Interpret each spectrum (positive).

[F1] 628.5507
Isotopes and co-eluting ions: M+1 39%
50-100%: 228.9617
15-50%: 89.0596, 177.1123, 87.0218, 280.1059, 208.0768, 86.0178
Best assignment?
Ion formula probably C37H74NO6+. This scan alone may not settle the call. Much of the strong signal is not assigned to this ion. Observed at 17.3 min. Collision energy 23.

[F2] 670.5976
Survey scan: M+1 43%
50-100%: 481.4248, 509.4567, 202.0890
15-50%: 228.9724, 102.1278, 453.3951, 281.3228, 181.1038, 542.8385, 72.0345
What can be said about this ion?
Ion formula C40H80NO6+; adduct and structure open. This scan alone may not settle the call. Observed at 17.3 min. Collision energy 23.

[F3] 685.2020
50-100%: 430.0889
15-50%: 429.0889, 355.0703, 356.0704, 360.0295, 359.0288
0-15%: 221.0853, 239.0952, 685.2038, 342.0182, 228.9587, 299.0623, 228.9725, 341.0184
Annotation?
Likely siloxane background ion. Confidence 0.95. The spectrum may be mixed. Observed at 17.3 min. Collision energy 23.

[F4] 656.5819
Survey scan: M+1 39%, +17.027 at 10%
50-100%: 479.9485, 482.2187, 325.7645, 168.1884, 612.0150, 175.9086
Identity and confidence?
Ion formula probably C39H78NO6+. This scan alone may not settle the call. Much of the strong signal is not assigned to this ion. Observed at 17.3 min. Collision energy 23.

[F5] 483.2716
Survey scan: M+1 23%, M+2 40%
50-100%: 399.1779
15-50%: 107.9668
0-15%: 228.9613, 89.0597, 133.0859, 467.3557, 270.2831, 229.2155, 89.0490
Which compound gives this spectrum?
No confident formula. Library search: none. Observed at 17.3 min. Collision energy 23.

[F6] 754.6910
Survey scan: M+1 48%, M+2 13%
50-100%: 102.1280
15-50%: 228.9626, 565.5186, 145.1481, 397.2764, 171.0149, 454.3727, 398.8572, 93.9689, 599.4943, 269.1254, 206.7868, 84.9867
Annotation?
Ion formula probably C46H92NO6+. Observed at 17.3 min. Collision energy 23.

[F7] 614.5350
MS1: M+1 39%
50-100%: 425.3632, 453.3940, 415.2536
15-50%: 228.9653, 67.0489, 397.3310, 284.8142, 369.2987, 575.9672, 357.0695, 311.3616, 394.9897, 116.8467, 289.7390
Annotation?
C36H72NO6+; most likely C36H68O6 as [M+NH4]+. No structure assigned. Much of the strong signal is not assigned to this ion. Observed at 17.3 min. Collision energy 23.

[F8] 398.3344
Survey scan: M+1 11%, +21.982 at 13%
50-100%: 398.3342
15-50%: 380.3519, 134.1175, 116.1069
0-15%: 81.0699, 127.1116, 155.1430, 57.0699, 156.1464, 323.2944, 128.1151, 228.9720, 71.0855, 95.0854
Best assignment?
Ion formula C24H45O4+; adduct and structure open. The selected precursor is its M+1 isotope peak. Observed at 17.3 min. Collision energy 23.

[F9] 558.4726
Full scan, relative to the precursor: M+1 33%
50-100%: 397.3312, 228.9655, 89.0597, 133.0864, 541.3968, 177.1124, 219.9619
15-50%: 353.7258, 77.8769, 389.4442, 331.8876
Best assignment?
Ion formula probably C32H64NO6+. Observed at 17.3 min. Collision energy 23.

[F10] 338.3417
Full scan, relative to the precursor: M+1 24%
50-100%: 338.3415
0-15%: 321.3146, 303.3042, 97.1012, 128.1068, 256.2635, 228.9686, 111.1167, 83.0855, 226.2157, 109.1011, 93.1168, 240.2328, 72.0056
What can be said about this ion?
Tentatively the lipid FA 22:1 amide (C22H43NO, [M+H]+). Confidence 0.68. Observed at 17.3 min. Collision energy 23.
Peak assignments: 83.0855 C6H11+; 97.1012 C7H13+; 109.1011 C8H13+; 111.1167 C8H15+; 128.1068 C7H14NO+; 226.2157 C14H28NO+; 240.2328 C15H30NO+ loss of C7H14; 256.2635 C16H34NO+ loss of C6H10; 303.3042 C22H39+ loss of H2O + NH3; 321.3146 C22H41O+ loss of NH3; 338.3415 C22H44NO+ (precursor)

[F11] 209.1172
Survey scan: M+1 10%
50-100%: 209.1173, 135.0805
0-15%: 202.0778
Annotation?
C12H17O3+; most likely C12H16O3 as [M+H]+. No structure assigned. Confidence 0.80. Observed at 17.3 min. Collision energy 23.
Peak assignments: 135.0805 C9H11O+ loss of C3H6O2; 209.1173 C12H17O3+ (precursor)

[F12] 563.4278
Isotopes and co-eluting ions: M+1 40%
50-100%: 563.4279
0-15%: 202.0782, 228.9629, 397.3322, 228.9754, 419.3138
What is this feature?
Ion formula probably C32H60NaO6+. Observed at 17.3 min. Collision energy 23.

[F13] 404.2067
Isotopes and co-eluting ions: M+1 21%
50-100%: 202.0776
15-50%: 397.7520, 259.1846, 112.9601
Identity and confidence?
Ion formula probably C22H30NO6+. This scan alone may not settle the call. Confidence 0.69. Observed at 17.4 min. Collision energy 23.
Candidates for C22H26O6 [M+NH4]+, with the chance of each: Tofogliflozin, CCc1ccc(Cc2ccc3c(c2)C2(OC3)OC(CO)C(O)C(O)C2O)cc1 (24%); none of these (76%)
Peak assignments: 202.0776 C16H10+•

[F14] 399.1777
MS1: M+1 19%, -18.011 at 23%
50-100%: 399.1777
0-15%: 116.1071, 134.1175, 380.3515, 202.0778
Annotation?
Ion formula probably C21H28NaO6+. Another ion of the same compound would help confirm this. Observed at 17.4 min. Collision energy 23.

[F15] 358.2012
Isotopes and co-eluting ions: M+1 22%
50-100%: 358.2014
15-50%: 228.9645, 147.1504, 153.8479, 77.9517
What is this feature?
Ion formula probably C21H28NO4+. Observed at 17.4 min. Collision energy 23.

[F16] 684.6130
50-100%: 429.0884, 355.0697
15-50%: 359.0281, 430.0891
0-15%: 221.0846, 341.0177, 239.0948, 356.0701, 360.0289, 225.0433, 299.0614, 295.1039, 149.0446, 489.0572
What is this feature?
Likely siloxane background ion. Confidence 0.95. The spectrum may be mixed. Observed at 17.4 min. Collision energy 23.

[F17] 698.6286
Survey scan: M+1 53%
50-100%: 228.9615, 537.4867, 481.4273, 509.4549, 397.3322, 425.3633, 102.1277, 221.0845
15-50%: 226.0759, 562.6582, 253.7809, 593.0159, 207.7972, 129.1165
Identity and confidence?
Ion formula C42H84NO6+; adduct and structure open. This scan alone may not settle the call. Observed at 17.4 min. Collision energy 23.

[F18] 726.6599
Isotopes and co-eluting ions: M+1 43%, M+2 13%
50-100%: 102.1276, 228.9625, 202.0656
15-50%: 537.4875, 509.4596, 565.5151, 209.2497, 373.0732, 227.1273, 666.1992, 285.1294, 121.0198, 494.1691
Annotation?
Ion formula C44H88NO6+; adduct and structure open. Observed at 17.4 min. Collision energy 23.

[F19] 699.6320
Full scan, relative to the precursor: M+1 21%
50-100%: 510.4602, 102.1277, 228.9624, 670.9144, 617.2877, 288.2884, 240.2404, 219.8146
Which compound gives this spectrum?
Ion formula C42H84NO6+; adduct and structure open. The selected precursor is its M+1 isotope peak. Observed at 17.4 min. Collision energy 23.

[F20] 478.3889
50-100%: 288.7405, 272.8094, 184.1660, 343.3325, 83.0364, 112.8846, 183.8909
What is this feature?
Ion formula probably C29H52NO4+. This scan alone may not settle the call. Much of the strong signal is not assigned to this ion. The spectrum may be mixed. Observed at 17.4 min. Collision energy 23.

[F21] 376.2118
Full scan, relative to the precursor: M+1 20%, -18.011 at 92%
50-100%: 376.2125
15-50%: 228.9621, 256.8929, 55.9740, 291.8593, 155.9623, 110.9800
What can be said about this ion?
Ion formula probably C21H30NO5+. This scan alone may not settle the call. Much of the strong signal is not assigned to this ion. Observed at 17.4 min. Collision energy 23.

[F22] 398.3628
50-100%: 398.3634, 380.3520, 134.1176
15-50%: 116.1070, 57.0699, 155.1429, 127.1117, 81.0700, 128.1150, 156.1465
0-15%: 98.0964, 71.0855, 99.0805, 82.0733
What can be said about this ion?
Tentatively the lipid FA 18:1 amide of diisopropanolamine (C24H47NO3, [M+H]+). Confidence 0.57. The spectrum may be mixed. Observed at 17.4 min. Collision energy 23.
Peak assignments: 57.0699 C4H9+; 71.0855 C5H11+; 81.0700 C6H9+; 98.0964 C6H12N+; 99.0805 C6H11O+; 116.1070 C6H14NO+; 127.1117 C8H15O+; 134.1176 C6H16NO2+; 155.1429 C10H19O+; 380.3520 C24H46NO2+ loss of H2O; 398.3634 C24H48NO3+ (precursor)

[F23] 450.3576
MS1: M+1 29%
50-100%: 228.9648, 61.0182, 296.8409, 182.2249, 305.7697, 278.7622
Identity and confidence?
Ion formula probably C27H48NO4+. Much of the strong signal is not assigned to this ion. Observed at 17.4 min. Collision energy 23.

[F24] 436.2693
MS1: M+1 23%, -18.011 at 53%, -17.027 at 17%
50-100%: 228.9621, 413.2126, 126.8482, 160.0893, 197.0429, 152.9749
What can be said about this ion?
Ion formula probably C24H38NO6+. This scan alone may not settle the call. Much of the strong signal is not assigned to this ion. Observed at 17.4 min. Collision energy 23.

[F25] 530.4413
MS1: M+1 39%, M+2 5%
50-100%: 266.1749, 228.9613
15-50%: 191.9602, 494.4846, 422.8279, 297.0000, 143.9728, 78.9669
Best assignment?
Ion formula probably C30H60NO6+. This scan alone may not settle the call. Much of the strong signal is not assigned to this ion. Observed at 17.4 min. Collision energy 23.

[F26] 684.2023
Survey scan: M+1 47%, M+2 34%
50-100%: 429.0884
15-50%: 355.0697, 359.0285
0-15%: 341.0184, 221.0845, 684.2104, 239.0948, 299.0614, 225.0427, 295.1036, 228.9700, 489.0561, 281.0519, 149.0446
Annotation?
Likely siloxane background ion. Confidence 0.95. Observed at 17.5 min. Collision energy 23.

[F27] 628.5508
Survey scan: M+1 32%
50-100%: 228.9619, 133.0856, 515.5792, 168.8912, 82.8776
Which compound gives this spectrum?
Ion formula C37H74NO6+; adduct and structure open. This scan alone may not settle the call. Much of the strong signal is not assigned to this ion. Observed at 17.5 min. Collision energy 23.

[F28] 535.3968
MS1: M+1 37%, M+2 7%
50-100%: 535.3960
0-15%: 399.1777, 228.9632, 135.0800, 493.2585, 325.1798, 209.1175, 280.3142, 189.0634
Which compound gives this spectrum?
Ion formula probably C30H56NaO6+. Another ion of the same compound would help confirm this. Observed at 17.5 min. Collision energy 23.

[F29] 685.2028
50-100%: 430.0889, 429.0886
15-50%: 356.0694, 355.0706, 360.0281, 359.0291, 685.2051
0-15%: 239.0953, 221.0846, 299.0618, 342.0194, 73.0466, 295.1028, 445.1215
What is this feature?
Likely siloxane background ion. Confidence 0.95. The spectrum may be mixed. Observed at 17.5 min. Collision energy 23.

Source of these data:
Sample origin: Homo sapiens
Acquired on: Thermo Orbitrap Exploris 240
Treatment: HCMV infection (TB40/E-GFP)
Strain: HFF-hTERT fibroblasts
Time: 24 hours post infection
Material: cultured fibroblast cells
Run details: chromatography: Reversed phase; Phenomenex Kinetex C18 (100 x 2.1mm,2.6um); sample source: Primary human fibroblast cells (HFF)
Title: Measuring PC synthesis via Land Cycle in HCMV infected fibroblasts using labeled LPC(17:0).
